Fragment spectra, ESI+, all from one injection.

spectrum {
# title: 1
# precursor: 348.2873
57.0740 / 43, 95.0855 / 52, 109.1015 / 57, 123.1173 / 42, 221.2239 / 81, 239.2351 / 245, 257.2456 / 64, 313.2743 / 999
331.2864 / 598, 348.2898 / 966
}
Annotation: Fragments with one fitting formula: 109.1015 C8H13+, 95.0855 C7H11+. Tentative formulas, best first: C22H38NO2+, score 0.31. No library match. Retention time: 2.5 min.

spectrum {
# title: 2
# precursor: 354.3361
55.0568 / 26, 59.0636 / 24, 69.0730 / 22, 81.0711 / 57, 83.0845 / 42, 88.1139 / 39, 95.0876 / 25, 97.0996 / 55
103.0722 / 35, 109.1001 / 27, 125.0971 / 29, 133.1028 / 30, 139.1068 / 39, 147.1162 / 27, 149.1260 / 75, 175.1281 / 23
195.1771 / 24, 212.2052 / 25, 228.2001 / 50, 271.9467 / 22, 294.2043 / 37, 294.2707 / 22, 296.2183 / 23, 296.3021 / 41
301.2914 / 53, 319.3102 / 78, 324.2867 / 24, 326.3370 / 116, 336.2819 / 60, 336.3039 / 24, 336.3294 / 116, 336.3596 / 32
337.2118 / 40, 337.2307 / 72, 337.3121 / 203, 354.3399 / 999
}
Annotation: Fragments with one fitting formula: 147.1162 C11H15+, 83.0845 C6H11+. Formula: undetermined. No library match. Retention time: 2.5 min.

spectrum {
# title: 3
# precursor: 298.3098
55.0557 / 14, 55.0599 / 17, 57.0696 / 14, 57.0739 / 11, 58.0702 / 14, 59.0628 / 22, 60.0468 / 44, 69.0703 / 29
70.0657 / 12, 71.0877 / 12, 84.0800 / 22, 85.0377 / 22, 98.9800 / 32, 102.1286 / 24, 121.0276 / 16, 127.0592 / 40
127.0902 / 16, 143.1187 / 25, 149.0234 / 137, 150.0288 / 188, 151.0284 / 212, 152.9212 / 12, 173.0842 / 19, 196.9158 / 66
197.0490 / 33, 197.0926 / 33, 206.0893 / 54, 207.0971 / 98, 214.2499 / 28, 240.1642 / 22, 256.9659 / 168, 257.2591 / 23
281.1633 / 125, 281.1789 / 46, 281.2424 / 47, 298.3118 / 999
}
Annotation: Ion formula probably C19H40NO+. A better scan would help confirm this. Retention time: 2.6 min.

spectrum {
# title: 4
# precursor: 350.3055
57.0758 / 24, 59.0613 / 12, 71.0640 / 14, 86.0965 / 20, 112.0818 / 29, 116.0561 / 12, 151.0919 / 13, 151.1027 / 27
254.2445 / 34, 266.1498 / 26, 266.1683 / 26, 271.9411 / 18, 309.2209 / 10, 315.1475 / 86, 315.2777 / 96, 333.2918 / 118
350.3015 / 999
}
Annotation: Fragments with one fitting formula: 86.0965 C5H12N+, 59.0613 C2H7N2+. Commonly read as 86.0965 (leucine or isoleucine immonium), though other structures fit. Formula: undetermined. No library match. Retention time: 2.6 min.

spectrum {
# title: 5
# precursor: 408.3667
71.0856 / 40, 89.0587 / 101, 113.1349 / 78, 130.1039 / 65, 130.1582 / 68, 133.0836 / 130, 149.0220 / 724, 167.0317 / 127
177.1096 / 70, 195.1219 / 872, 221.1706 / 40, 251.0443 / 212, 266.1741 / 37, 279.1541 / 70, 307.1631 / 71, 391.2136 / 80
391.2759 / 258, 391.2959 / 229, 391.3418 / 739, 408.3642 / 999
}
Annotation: Losses from the precursor: NH3 to 391.3418. Fragments with one fitting formula: 130.1582 C8H20N+, 89.0587 C4H9O2+. Formula: undetermined. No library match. Retention time: 2.6 min.

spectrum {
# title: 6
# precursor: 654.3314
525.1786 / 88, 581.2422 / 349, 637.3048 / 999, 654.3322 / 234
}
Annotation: [M+NH4]+ of C33H50O8P2; best candidate, uncertain: CC(C)(C)c1ccc(OP2(=O)OCC3(CO2)COP(=O)(Oc2ccc(C(C)(C)C)cc2C(C)(C)C)OC3)c(C(C)(C)C)c1. (p = 0.63). Retention time: 2.6 min.
Candidates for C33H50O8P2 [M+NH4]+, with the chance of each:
  CC(C)(C)c1ccc(OP2(=O)OCC3(CO2)COP(=O)(Oc2ccc(C(C)(C)C)cc2C(C)(C)C)OC3)c(C(C)(C)C)c1 (63%)
  none of these (37%)
Assigned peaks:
  654.3322: C33H54NO8P2+ precursor
  637.3048: C33H51O8P2+ loss of NH3
  581.2422: C29H43O8P2+ loss of C4H11N
  525.1786: C25H35O8P2+ loss of C8H19N

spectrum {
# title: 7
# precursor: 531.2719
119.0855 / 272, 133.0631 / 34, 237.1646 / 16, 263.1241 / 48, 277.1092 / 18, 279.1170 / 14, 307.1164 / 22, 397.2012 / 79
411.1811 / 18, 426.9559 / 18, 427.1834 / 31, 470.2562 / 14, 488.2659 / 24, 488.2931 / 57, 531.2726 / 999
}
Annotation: Ion formula probably C33H39O6+. This ion alone may not settle the call. (p = 0.67). Retention time: 2.6 min.
Assigned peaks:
  531.2726: C33H39O6+ precursor
  411.1811: C24H27O6+ loss of C9H12
  397.2012: C24H29O5+ loss of C9H10O
  307.1164: C16H19O6+
  279.1170: C22H15+
  237.1646: C18H21+
  119.0855: C9H11+

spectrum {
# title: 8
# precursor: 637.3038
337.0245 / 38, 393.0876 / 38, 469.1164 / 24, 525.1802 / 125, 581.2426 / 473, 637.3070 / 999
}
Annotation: Ion formula probably C33H51O8P2+. This ion alone may not settle the call. (p = 0.62). Retention time: 2.7 min.
Assigned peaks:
  637.3070: C33H51O8P2+ precursor
  581.2426: C29H43O8P2+ loss of C4H8
  525.1802: C25H35O8P2+ loss of C8H16
  469.1164: C21H27O8P2+ loss of C12H24
  393.0876: C15H23O8P2+

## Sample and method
Species: Mus musculus
This injection: strain: C57BL/6; time: 24 weeks of age; treatment: control diet; material: dorsal root ganglia
Dataset: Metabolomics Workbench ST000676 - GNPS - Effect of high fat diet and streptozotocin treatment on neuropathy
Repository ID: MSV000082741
